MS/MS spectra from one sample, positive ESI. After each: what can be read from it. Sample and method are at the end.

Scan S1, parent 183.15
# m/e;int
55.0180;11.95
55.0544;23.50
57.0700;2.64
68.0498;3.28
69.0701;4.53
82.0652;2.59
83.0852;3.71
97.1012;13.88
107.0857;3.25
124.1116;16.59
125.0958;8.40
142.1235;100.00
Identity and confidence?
Low-mass fragments fit 125.0958 C8H13O+, 124.1116 C8H14N+, 97.1012 C7H13+, 55.0544 C4H7+, 55.0180 C3H3O+. Retention time: 8.5 min.

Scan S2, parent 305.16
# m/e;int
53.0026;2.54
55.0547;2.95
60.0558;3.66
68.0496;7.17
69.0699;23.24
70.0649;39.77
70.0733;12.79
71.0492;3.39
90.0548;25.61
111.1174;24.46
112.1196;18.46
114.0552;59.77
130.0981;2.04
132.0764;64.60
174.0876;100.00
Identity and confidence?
Low-mass fragments fit 174.0876 C6H12N3O3+, 114.0552 C5H8NO2+, 111.1174 C8H15+, 90.0548 C3H8NO2+, 70.0649 C4H8N+, 69.0699 C5H9+, 68.0496 C4H6N+. Retention time: 12.0 min.

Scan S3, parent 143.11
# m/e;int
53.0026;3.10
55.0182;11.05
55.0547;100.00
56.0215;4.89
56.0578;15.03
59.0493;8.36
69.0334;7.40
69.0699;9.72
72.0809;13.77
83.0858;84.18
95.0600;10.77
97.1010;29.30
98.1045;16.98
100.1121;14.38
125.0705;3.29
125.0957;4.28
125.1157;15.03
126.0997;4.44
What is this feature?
Not annotated. Retention time: 8.5 min.

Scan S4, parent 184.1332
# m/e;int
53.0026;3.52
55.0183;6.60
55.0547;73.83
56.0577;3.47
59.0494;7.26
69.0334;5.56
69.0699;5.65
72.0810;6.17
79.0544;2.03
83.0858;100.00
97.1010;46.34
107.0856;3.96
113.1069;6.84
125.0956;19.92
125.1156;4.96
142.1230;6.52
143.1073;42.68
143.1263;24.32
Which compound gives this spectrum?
Low-mass fragments fit 143.1073 C8H15O2+, 142.1230 C8H16NO+, 113.1069 C6H13N2+, 97.1010 C7H13+, 83.0858 C6H11+, 72.0810 C4H10N+, 69.0699 C5H9+, 69.0334 C4H5O+, 59.0494 C3H7O+, 55.0547 C4H7+, 55.0183 C3H3O+. Retention time: 8.5 min.

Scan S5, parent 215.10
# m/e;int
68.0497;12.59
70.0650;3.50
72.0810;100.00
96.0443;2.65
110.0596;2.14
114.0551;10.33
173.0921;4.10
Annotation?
Low-mass fragments fit 72.0810 C4H10N+. Retention time: 9.0 min.

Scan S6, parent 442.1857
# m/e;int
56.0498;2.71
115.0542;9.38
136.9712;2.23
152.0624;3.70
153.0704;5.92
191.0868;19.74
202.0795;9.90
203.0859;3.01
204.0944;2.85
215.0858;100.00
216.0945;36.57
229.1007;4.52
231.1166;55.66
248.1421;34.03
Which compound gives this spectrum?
Low-mass fragments fit 153.0704 C12H9+, 115.0542 C9H7+. Retention time: 9.8 min.

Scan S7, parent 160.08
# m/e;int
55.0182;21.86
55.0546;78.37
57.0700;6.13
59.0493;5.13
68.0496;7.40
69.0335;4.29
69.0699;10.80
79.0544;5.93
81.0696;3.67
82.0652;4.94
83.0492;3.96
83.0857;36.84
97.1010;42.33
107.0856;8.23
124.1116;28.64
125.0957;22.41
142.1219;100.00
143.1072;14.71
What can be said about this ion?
Low-mass fragments fit 97.1010 C7H13+, 83.0857 C6H11+, 69.0699 C5H9+, 68.0496 C4H6N+, 59.0493 C3H7O+, 57.0700 C4H9+, 55.0546 C4H7+, 55.0182 C3H3O+. Retention time: 8.5 min.

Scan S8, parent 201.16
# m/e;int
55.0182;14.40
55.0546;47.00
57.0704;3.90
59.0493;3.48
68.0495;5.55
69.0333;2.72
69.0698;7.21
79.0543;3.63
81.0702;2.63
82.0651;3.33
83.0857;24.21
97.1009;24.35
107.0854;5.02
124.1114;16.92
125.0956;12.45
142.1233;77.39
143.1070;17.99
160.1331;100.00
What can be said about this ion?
Low-mass fragments fit 160.1331 C8H18NO2+, 143.1070 C8H15O2+, 142.1233 C8H16NO+, 107.0854 C8H11+, 97.1009 C7H13+, 83.0857 C6H11+, 69.0698 C5H9+, 68.0495 C4H6N+, 55.0546 C4H7+, 55.0182 C3H3O+. Retention time: 8.5 min.

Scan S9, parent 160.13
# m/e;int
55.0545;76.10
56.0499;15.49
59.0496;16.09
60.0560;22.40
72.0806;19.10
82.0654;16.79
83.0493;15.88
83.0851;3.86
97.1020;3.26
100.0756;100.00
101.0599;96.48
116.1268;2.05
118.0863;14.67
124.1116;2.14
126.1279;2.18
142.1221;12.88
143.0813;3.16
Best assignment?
Low-mass fragments fit 100.0756 C5H10NO+. Retention time: 12.5 min.

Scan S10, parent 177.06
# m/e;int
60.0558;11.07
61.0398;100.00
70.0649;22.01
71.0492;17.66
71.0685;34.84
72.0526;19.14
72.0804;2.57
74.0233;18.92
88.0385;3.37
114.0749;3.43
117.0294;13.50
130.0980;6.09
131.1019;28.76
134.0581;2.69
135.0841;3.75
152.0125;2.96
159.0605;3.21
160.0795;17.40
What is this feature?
Low-mass fragments fit 74.0233 C2H4NO2+, 71.0492 C4H7O+. Retention time: 12.7 min.

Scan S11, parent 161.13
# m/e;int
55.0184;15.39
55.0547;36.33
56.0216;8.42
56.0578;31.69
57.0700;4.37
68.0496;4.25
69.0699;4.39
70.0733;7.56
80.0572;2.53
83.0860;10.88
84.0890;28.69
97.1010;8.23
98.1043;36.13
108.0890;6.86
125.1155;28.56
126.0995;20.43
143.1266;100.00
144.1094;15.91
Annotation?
Low-mass fragments fit 97.1010 C7H13+, 83.0860 C6H11+, 55.0547 C4H7+. Retention time: 8.5 min.

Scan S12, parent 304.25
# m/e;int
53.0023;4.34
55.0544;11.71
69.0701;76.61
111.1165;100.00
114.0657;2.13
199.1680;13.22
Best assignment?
Low-mass fragments fit 111.1165 C8H15+, 69.0701 C5H9+, 55.0544 C4H7+. Retention time: 8.8 min.

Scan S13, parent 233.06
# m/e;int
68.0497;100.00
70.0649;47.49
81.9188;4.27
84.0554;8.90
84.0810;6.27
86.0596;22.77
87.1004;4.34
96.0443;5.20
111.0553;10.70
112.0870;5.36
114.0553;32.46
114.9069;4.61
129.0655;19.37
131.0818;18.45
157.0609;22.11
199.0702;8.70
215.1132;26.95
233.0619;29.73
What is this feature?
Low-mass fragments fit 157.0609 C6H9N2O3+, 131.0818 C5H11N2O2+, 129.0655 C5H9N2O2+, 114.0553 C5H8NO2+, 111.0553 C5H7N2O+, 96.0443 C5H6NO+, 86.0596 C4H8NO+, 84.0810 C5H10N+, 70.0649 C4H8N+, 68.0497 C4H6N+. Retention time: 12.5 min.

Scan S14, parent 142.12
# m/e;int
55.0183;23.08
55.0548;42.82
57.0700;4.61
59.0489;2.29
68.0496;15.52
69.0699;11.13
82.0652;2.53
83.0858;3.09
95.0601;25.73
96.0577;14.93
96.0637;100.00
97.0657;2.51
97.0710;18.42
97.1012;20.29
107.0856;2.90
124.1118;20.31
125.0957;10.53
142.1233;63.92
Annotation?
Low-mass fragments fit 68.0496 C4H6N+. Retention time: 8.6 min.

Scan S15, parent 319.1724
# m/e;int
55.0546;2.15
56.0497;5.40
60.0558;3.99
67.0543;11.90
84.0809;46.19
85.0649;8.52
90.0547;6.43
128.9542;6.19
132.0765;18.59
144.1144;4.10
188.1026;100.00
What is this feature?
Low-mass fragments fit 90.0547 C3H8NO2+, 85.0649 C5H9O+, 84.0809 C5H10N+, 67.0543 C5H7+, 56.0497 C3H6N+. Retention time: 11.9 min.

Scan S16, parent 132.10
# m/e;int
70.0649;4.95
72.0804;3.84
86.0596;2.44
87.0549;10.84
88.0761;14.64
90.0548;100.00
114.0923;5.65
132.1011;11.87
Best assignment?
Low-mass fragments fit 90.0548 C3H8NO2+, 88.0761 C4H10NO+, 87.0549 C3H7N2O+. Retention time: 12.8 min.

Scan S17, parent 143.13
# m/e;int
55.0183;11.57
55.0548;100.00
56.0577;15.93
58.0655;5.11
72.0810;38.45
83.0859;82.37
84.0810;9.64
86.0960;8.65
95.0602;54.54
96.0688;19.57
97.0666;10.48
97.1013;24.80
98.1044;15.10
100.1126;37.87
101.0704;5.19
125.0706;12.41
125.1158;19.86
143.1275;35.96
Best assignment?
Low-mass fragments fit 100.1126 C6H14N+, 97.1013 C7H13+, 86.0960 C5H12N+, 84.0810 C5H10N+, 83.0859 C6H11+, 72.0810 C4H10N+, 58.0655 C3H8N+. Retention time: 8.6 min.

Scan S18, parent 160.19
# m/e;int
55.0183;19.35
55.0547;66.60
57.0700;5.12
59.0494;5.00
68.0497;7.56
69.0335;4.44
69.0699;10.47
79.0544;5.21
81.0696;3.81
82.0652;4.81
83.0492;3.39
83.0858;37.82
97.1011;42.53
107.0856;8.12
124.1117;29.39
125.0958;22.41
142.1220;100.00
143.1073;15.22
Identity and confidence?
No annotation. Retention time: 8.6 min.

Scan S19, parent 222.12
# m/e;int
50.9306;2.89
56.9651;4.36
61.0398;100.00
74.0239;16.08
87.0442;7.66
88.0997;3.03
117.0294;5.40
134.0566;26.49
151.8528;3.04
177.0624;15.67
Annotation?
Low-mass fragments fit 87.0442 C4H7O2+, 74.0239 C2H4NO2+. Retention time: 12.8 min.

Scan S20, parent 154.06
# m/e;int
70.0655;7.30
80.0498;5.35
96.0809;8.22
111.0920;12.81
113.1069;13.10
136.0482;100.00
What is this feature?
Low-mass fragments fit 80.0498 C5H6N+, 70.0655 C4H8N+. Retention time: 11.9 min.

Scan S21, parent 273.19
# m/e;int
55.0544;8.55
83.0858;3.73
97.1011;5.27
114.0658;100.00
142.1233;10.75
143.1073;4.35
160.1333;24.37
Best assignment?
Low-mass fragments fit 160.1333 C8H18NO2+, 114.0658 C4H8N3O+, 97.1011 C7H13+, 55.0544 C4H7+. Retention time: 8.5 min.

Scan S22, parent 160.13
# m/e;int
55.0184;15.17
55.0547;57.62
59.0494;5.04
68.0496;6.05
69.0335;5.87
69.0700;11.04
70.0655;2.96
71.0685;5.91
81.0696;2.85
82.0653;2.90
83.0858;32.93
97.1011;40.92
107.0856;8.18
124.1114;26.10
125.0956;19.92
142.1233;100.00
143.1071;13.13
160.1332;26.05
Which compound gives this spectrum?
No confident match or formula. Retention time: 9.1 min.

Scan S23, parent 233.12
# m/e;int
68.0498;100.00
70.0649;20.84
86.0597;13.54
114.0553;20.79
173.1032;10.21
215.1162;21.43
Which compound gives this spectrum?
No confident match or formula. Retention time: 12.4 min.

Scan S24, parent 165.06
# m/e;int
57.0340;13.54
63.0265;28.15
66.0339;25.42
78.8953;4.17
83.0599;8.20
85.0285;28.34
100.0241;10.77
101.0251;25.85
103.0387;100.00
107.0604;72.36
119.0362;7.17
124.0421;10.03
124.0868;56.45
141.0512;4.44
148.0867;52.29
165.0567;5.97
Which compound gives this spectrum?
Low-mass fragments fit 57.0340 C3H5O+. Retention time: 11.4 min.

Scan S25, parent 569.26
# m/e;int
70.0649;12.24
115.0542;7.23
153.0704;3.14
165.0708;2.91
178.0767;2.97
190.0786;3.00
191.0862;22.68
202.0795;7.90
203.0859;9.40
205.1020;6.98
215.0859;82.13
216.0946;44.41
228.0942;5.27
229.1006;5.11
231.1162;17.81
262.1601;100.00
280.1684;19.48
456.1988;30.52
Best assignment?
Low-mass fragments fit 115.0542 C9H7+, 70.0649 C4H8N+. Retention time: 9.0 min.

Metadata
Source: Homo sapiens
Acquired on: Q Exactive
Study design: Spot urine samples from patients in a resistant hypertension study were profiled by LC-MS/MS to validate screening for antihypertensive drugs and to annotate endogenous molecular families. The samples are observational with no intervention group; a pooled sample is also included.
Clinical group: resistant hypertension patients
Extract: chloroform/methanol/water (1:3:1)
Method: pHILIC, Q Exactive, positive mode MS/MS
Smoking: NonSmoker
Material: urine
Project: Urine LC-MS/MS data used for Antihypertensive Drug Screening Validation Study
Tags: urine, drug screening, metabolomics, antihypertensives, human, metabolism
